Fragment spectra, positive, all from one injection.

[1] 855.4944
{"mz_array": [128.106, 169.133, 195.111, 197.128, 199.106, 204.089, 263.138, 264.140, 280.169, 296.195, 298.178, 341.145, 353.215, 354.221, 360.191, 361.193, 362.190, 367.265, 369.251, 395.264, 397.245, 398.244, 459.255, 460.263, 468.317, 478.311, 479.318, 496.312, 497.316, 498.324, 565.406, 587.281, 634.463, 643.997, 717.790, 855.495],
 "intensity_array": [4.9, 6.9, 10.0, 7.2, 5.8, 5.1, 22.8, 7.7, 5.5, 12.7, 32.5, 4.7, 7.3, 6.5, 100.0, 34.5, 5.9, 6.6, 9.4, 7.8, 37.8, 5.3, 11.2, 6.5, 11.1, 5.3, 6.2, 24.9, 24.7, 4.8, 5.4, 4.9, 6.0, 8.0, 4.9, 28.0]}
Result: Ion formula probably C43H67N8O10+. Another ion of the same compound would help confirm this. Retention time: 240 s.
Peak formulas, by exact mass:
m/z 855.495 precursor
m/z 398.244 C23H32N3O3+
m/z 298.178 C15H20N7+
m/z 280.169 C19H22NO+
m/z 263.138 C14H19N2O3+
m/z 204.089 C9H10N5O+
m/z 197.128 C10H17N2O2+
m/z 169.133 C9H17N2O+

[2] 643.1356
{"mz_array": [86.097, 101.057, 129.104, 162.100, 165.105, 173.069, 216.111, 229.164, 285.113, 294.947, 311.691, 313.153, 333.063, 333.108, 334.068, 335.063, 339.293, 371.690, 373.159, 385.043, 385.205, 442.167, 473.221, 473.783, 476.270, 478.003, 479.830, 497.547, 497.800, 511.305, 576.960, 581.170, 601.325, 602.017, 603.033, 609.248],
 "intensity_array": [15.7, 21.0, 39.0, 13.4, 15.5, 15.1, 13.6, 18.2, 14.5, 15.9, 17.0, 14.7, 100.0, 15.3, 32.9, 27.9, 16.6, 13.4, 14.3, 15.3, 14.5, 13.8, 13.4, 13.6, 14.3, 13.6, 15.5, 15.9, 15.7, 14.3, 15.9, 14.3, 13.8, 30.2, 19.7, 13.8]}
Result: Composition C24H28N8NaO8S2+; not identified further. Another ion of the same compound would help confirm this. Retention time: 246 s.

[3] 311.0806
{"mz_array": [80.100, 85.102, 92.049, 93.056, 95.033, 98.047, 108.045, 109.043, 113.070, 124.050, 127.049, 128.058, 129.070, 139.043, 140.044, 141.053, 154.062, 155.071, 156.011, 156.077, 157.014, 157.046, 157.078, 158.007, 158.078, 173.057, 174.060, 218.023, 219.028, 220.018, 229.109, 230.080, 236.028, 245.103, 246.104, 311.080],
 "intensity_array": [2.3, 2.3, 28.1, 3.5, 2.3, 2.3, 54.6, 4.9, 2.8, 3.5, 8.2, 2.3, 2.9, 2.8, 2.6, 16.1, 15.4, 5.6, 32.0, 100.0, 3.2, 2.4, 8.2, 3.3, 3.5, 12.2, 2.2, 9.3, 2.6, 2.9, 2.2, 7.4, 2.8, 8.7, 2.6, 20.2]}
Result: Likely Sulfadimethoxine, COc1cc(NS(=O)(=O)c2ccc(N)cc2)nc(OC)n1 (C12H14N4O4S, [M+H]+). Class: Benzene and substituted derivatives. Retention time: 247 s.
Peak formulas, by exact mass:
m/z 311.080 precursor
m/z 245.103 C12H13N4O2+ loss of H2O2S
m/z 218.023 C6H8N3O4S+ (piece *S(=O)(=O)Nc1cc(OC)nc(OC)n1)
m/z 156.077 C6H10N3O2+ (piece *Nc1cc(OC)nc(OC)n1)
m/z 156.011 C6H6NO2S+ (piece *S(=O)(=O)c1ccc(N)cc1)
m/z 155.071 C8H11O3+ loss of C4H4N4OS
m/z 154.062 C8H10O3+•
m/z 141.053 C5H7N3O2+•
m/z 109.043 C2H9N2OS+
m/z 108.045 C6H6NO+
m/z 92.049 C6H6N+ (piece *c1ccc(N)cc1)
Candidates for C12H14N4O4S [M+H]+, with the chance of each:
0.77 Sulfadimethoxine, COc1cc(NS(=O)(=O)c2ccc(N)cc2)nc(OC)n1
0.09 sulphamoprine, COc1cc(OC)nc(NS(=O)(=O)c2ccc(N)cc2)n1
0.05 Sulfadoxine, COc1ncnc(NS(=O)(=O)c2ccc(N)cc2)c1OC
0.09 none of these

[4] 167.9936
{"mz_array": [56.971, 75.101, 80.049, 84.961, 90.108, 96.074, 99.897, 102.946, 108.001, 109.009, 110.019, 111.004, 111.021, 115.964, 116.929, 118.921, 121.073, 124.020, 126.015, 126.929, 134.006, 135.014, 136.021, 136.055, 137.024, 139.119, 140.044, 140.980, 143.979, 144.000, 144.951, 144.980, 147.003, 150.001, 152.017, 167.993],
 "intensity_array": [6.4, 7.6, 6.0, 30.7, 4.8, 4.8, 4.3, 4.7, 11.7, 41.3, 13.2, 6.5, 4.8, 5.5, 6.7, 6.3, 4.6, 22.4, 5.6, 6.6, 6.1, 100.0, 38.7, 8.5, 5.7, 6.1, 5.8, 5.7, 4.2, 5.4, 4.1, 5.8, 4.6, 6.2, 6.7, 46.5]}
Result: Tentatively 2-Mercaptobenzothiazole, Sc1nc2ccccc2s1 (C7H5NS2, [M+H]+). This spectrum alone may not be enough to confirm it. Retention time: 254 s.
Peak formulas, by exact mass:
m/z 167.993 precursor
m/z 136.021 C7H6NS+ loss of S
m/z 135.014 C7H5NS+•
m/z 134.006 C7H4NS+ loss of H2S
m/z 124.020 C6H6NS+ loss of CS
m/z 110.019 C6H6S+•
Candidates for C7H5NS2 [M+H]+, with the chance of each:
0.63 2-Mercaptobenzothiazole, Sc1nc2ccccc2s1
0.37 none of these

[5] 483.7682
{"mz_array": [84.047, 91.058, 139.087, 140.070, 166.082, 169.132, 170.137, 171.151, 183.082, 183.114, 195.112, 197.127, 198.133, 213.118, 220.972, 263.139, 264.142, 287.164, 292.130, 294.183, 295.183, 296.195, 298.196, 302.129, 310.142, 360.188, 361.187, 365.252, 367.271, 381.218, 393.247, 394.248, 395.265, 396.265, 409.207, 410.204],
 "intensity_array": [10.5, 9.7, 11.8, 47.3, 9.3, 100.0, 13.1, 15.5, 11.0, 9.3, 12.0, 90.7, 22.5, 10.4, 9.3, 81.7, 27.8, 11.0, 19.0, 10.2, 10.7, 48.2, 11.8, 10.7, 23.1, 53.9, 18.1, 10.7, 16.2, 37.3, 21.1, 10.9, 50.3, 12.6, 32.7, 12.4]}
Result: Small ions: 139.087 C7H11N2O+. Retention time: 255 s.

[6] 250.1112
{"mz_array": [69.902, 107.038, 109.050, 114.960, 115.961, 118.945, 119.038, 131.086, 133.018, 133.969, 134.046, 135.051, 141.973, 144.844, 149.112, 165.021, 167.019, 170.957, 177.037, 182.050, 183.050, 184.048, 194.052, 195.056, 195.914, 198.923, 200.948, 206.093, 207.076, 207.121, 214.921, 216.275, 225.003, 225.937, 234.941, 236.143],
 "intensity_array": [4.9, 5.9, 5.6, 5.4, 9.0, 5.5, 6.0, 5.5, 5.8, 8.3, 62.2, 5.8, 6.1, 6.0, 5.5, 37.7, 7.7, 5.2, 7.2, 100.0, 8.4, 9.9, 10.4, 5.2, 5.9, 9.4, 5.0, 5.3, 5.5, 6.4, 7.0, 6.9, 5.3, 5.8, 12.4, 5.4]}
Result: C11H16N5S+; most likely C11H15N5S as [M+H]+. No structure assigned. Class: Imidazopyrimidines. A better scan would help confirm this. Retention time: 273 s.
Peak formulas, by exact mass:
m/z 182.050 C6H8N5S+ loss of C5H8
m/z 134.046 C5H4N5+ loss of C6H12S
m/z 109.050 C4H5N4+ loss of C7H11NS
Candidates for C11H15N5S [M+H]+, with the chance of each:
0.28 N-(3-methylbut-2-enyl)-2-methylsulfanyl-7H-purin-6-amine, CSc1nc(NCC=C(C)C)c2[nH]cnc2n1
0.72 none of these

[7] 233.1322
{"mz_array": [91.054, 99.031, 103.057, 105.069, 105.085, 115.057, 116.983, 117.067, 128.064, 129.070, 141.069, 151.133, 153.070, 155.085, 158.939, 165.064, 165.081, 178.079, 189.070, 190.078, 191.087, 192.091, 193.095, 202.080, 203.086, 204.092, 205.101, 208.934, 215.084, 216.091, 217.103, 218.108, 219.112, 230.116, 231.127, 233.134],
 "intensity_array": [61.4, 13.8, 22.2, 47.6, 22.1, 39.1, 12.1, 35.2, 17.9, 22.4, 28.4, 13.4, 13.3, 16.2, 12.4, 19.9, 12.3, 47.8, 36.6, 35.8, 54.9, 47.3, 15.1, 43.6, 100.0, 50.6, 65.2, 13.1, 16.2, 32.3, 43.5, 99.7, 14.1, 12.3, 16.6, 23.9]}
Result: Ion formula probably C18H17+. This spectrum alone may not be enough to confirm it. Retention time: 284 s.

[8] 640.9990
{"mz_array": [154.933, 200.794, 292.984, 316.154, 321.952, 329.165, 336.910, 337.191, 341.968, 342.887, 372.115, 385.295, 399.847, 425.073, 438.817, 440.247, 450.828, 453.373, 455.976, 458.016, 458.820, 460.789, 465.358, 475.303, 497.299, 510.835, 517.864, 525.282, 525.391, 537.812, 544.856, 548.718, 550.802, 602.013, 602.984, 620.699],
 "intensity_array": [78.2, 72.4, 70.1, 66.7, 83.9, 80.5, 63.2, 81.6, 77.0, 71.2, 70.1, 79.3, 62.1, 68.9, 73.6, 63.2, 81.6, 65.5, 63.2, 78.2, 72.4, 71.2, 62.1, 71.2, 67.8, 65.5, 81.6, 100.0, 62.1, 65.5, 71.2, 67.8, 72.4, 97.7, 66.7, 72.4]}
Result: Reads as inorganic or metal-containing ion. Retention time: 352 s.

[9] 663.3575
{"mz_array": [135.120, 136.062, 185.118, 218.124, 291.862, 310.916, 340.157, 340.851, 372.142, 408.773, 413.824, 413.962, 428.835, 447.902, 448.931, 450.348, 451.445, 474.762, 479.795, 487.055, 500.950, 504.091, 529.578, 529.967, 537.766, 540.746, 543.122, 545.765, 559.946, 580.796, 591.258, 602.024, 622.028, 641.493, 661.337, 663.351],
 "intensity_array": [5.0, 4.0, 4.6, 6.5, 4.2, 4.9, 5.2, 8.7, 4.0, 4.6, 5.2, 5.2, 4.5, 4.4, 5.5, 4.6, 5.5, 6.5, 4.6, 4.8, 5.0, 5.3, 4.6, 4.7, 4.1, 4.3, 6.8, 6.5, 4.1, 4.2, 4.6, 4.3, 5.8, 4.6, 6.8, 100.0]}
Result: Composition C30H56NaO14+; not identified further. Another ion of the same compound would help confirm this. Retention time: 367 s.

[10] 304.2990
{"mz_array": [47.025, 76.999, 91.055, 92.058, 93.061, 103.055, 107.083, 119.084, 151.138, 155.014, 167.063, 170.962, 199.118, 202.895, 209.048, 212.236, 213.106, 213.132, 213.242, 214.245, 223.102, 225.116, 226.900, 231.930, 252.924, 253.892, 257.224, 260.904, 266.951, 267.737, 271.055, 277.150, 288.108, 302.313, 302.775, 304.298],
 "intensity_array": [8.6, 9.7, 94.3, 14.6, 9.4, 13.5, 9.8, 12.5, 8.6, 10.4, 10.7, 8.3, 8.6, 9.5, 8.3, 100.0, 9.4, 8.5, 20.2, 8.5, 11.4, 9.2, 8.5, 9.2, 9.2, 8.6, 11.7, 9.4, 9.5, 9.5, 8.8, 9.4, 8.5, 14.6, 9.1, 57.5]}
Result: Tentatively Benzododecinium, CCCCCCCCCCCC[N+](C)(C)Cc1ccccc1 or a related isomer (C21H38N, [M]+). Class: Benzene and substituted derivatives. Retention time: 390 s.
Peak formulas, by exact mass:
m/z 304.298 precursor
m/z 212.236 C14H30N+ loss of C7H8
m/z 103.055 C8H7+
m/z 91.055 C7H7+
Candidates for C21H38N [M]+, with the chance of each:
0.58 Benzododecinium, CCCCCCCCCCCC[N+](C)(C)Cc1ccccc1
0.42 none of these

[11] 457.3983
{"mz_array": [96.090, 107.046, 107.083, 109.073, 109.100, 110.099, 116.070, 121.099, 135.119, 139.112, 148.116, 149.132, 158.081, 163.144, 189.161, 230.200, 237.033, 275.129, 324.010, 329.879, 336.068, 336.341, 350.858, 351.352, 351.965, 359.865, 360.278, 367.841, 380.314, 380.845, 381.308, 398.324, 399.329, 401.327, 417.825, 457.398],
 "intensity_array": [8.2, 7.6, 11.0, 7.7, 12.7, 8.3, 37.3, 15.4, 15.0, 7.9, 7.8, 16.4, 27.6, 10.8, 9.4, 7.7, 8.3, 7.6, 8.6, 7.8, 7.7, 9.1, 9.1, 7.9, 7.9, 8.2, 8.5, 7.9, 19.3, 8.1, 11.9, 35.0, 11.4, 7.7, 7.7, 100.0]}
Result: Tentative formulas, best first: C26H53N2O4+ 0.14. Neutral losses: C3H9N to 398.324. Small ions: 158.081 C7H12NO3+, 149.132 C11H17+, 139.112 C9H15O+, 116.070 C5H10NO2+. Retention time: 390 s.

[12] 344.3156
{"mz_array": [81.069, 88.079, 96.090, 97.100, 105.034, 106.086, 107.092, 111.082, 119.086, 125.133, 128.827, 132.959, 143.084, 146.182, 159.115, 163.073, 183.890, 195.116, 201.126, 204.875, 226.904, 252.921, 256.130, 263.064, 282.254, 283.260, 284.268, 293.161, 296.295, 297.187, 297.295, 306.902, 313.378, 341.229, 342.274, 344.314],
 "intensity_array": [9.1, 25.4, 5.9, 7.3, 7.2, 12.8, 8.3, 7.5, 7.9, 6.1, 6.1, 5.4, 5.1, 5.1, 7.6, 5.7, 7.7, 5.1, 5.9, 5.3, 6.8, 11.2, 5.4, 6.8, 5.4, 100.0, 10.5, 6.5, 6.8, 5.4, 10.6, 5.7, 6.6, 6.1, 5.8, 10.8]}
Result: C20H42NO3+; most likely C20H41NO3 as [M+H]+. No structure assigned. Some main peaks are unassigned, so the spectrum may be mixed. Retention time: 409 s.

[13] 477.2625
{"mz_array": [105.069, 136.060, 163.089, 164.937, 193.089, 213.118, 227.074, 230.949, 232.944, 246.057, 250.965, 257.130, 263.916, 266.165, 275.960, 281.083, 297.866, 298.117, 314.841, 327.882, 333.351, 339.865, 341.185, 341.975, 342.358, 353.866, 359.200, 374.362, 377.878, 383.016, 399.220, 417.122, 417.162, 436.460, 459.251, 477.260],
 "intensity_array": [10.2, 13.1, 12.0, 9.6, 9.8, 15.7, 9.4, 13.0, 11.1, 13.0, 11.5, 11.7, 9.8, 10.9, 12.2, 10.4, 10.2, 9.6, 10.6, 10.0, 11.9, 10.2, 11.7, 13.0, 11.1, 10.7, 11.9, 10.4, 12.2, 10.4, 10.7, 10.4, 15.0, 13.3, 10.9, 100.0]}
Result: Ion formula probably C28H38NaO5+. Another ion of the same compound would help confirm this. Some main peaks are unassigned, so the spectrum may be mixed. Retention time: 425 s.

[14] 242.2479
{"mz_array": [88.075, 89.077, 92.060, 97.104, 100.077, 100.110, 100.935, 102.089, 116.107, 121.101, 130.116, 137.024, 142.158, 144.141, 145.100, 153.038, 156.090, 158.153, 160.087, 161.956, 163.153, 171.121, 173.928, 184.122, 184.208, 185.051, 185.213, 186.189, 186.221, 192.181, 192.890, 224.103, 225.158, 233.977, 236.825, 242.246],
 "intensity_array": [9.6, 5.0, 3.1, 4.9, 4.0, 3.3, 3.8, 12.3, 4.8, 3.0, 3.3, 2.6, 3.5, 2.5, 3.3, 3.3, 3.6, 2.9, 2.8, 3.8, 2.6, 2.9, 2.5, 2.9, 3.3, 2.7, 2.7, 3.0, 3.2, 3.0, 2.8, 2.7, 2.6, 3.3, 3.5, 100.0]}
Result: Ion formula probably C15H32NO+. Retention time: 447 s.

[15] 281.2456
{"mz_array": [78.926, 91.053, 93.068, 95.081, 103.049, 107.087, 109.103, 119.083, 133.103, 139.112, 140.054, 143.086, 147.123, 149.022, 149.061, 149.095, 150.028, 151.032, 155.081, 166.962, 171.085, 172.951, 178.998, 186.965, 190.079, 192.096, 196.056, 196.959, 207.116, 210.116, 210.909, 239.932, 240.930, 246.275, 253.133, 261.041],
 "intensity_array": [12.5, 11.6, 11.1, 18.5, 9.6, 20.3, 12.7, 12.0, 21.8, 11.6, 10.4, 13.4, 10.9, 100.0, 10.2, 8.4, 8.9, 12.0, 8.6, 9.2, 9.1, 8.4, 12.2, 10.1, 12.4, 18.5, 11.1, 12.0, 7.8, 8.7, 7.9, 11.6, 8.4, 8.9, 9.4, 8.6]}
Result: Not annotated. Retention time: 460 s.

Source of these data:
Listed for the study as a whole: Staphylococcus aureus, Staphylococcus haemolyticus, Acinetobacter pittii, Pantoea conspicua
Mass spectrometer: maXis
Method: C18 reversed phase, positive mode, maXis Impact
Extract: 50% methanol
Study: Metabolome vs Metagenome Project
Accession: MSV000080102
